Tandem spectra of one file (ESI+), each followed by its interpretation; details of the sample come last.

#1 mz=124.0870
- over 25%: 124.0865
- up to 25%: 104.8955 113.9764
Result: Tentative composition C6H10N3+. A better scan would help confirm this. Eluted at 7.9 min.

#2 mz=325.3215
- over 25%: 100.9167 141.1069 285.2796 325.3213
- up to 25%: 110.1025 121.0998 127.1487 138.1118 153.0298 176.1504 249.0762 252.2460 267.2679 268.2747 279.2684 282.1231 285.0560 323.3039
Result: Low-mass fragments fit 127.1487 C9H19+. Eluted at 7.7 min.

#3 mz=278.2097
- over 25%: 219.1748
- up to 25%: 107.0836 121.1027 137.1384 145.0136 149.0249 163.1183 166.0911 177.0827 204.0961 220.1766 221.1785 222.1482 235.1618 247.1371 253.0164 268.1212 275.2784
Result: Tentative composition C17H28NO2+. A better scan would help confirm this. Eluted at 6.2 min.

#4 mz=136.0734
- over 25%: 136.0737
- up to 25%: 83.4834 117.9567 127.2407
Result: Tentative composition C6H11NNaO+. Another ion of the same compound would help confirm this. Eluted at 7.7 min.

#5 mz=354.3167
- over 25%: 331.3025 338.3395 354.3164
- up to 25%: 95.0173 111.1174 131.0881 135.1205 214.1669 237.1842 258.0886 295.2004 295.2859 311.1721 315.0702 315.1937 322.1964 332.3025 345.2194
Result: Low-mass fragments fit 111.1174 C8H15+. Eluted at 7.3 min.

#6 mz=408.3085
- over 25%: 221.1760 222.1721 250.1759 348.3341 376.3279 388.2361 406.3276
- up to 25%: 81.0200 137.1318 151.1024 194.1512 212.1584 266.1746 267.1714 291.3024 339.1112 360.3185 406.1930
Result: Tentative composition C24H42NO4+. A better scan would help confirm this. Some main peaks are unassigned, so the spectrum may be mixed. Eluted at 7.9 min.

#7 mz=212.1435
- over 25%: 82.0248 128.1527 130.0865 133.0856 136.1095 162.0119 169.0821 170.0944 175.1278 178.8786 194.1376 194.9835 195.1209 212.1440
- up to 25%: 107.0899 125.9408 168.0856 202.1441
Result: The ion is C15H18N+. A better scan would help confirm this. Some main peaks are unassigned, so the spectrum may be mixed. Eluted at 6.7 min.

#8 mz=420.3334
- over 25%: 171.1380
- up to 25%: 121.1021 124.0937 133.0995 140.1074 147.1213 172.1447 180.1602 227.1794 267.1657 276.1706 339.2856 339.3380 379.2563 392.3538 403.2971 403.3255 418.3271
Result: [M+NH4]+ of C22H42O6; probably Triethylene glycol bis(2-ethylhexanoate), CCCCC(CC)C(=O)OCCOCCOCCOC(=O)C(CC)CCCC or a near isomer. Eluted at 7.6 min.
Peaks: 227.1794 = C17H23+ | 171.1380 = C10H19O2+ | 121.1021 = C9H13+
Chance of each structure for C22H42O6 [M+NH4]+: Triethylene glycol bis(2-ethylhexanoate), CCCCC(CC)C(=O)OCCOCCOCCOC(=O)C(CC)CCCC (43%) | 2-[2-(2-octanoyloxyethoxy)ethoxy]ethyl octanoate, CCCCCCCC(=O)OCCOCCOCCOC(=O)CCCCCCC (4%) | not listed (53%)

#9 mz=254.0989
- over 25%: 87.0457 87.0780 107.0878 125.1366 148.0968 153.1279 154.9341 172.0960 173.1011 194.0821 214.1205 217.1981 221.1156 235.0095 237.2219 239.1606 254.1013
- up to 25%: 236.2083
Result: Low-mass fragments fit 148.0968 C6H14NO3+, 87.0457 C4H7O2+. Eluted at 6.9 min.

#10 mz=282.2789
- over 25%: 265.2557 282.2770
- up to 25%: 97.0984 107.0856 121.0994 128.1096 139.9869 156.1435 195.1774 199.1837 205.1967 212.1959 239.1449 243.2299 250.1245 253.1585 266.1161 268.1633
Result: Unassigned. Eluted at 7.4 min.

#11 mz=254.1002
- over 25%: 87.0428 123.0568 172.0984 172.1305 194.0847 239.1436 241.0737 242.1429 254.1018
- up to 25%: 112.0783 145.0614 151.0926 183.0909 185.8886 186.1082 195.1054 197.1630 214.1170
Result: The ion is C10H17NNaO5+. A better scan would help confirm this. Eluted at 7.8 min.

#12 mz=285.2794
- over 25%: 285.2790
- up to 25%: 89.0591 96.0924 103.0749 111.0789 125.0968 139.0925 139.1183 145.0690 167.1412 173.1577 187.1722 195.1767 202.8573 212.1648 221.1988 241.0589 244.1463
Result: Tentative composition C18H37O2+. Eluted at 8.4 min.

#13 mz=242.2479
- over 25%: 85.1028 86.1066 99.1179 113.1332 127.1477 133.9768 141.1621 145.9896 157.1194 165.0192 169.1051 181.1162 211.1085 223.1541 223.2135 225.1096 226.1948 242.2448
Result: Tentative composition C15H32NO+. Some main peaks are unassigned, so the spectrum may be mixed. Eluted at 7.0 min.

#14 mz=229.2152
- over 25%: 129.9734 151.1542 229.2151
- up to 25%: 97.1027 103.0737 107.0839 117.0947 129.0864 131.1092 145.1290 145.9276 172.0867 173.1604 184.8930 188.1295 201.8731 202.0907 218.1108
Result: Tentative composition C14H29O2+. A better scan would help confirm this. Some main peaks are unassigned, so the spectrum may be mixed. Eluted at 7.2 min.

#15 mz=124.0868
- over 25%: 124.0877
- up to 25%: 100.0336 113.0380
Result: Tentative composition C6H10N3+. A better scan would help confirm this. Eluted at 6.6 min.

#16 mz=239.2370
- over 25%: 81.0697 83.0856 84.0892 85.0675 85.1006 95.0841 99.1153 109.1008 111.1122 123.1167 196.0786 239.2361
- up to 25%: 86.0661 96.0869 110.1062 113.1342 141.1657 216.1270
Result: Tentative composition C16H31O+. Some main peaks are unassigned, so the spectrum may be mixed. Eluted at 7.8 min.

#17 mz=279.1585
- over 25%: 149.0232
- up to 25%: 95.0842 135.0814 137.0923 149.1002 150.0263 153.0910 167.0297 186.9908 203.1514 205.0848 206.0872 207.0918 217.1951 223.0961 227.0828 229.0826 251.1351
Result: C16H23O4+; most likely C16H22O4 as [M+H]+. No structure assigned. Likely class: Benzene and substituted derivatives. A better scan would help confirm this. Eluted at 6.5 min.
Peaks: 205.0848 = C12H13O3+ loss of C4H10O | 149.0232 = C8H5O3+

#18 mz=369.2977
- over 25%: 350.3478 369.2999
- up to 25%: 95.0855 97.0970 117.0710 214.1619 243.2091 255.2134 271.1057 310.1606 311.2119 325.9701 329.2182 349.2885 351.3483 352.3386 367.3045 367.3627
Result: Tentative composition C20H42NaO4+. Another ion of the same compound would help confirm this. Some main peaks are unassigned, so the spectrum may be mixed. Eluted at 7.6 min.

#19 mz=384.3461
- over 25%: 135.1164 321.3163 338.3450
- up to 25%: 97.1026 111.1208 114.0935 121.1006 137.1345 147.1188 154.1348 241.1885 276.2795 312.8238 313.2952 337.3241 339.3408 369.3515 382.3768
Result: Tentative composition C23H46NO3+. A better scan would help confirm this. Eluted at 8.3 min.

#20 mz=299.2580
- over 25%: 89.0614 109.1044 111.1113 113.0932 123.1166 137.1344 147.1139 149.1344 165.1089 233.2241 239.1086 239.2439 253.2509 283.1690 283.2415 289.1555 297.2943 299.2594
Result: Tentative composition C18H35O3+. Some main peaks are unassigned, so the spectrum may be mixed. Eluted at 6.7 min.

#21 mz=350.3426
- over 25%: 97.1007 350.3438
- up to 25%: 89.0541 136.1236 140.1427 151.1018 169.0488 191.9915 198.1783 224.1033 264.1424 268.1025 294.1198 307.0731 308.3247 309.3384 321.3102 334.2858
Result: Tentative composition C23H44NO+. Eluted at 8.3 min.

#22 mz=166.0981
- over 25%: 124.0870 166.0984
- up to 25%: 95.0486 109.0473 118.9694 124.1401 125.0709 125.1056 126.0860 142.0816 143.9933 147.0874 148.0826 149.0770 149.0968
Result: C8H12N3O+; most likely C8H11N3O as [M+H]+. No structure assigned. Likely class: Organonitrogen compounds. A better scan would help confirm this. Eluted at 7.7 min.
Peaks: 166.0984 = precursor | 125.0709 = C6H9N2O+ loss of C2H3N | 124.0870 = C6H10N3+ loss of C2H2O | 95.0486 = C6H7O+ loss of C2H5N3
Chance of each structure for C8H11N3O [M+H]+: N-(2,5-dimethylpyrimidin-4-yl)acetamide, CC(=O)Nc1nc(C)ncc1C (in silico) (6%) | N-(2,6-dimethylpyrimidin-4-yl)acetamide, CC(=O)Nc1cc(C)nc(C)n1 (in silico) (5%) | N-(4,6-dimethylpyrimidin-2-yl)acetamide, CC(=O)Nc1nc(C)cc(C)n1 (5%) | not listed (84%)

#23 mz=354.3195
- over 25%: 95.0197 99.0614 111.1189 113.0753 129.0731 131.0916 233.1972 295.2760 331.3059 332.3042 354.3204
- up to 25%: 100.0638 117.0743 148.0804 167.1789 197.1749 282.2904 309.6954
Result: Low-mass fragments fit 167.1789 C12H23+. Eluted at 8.2 min.

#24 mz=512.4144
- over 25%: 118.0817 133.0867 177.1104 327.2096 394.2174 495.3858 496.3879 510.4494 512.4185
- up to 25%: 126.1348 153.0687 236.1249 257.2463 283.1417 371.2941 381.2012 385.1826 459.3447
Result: Mass differences fit NH3 to 495.3858. Eluted at 6.9 min.

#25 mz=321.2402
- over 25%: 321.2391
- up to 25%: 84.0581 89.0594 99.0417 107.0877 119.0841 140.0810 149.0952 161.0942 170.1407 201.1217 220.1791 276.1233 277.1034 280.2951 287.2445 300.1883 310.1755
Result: Tentative composition C18H34NaO3+. Another ion of the same compound would help confirm this. Eluted at 7.0 min.

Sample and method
Sample origin: Homo sapiens
Acquired on: maXis
Preparation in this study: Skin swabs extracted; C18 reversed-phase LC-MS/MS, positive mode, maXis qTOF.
Study design: Skin swabs from Hadza people and from chimpanzees, plus environmental items such as repellents, were profiled by untargeted LC-MS/MS. The design compares skin of different body sites and species against control blanks.
This injection: material: skin swab; method: C18 reversed-phase, positive mode, maXis
Study: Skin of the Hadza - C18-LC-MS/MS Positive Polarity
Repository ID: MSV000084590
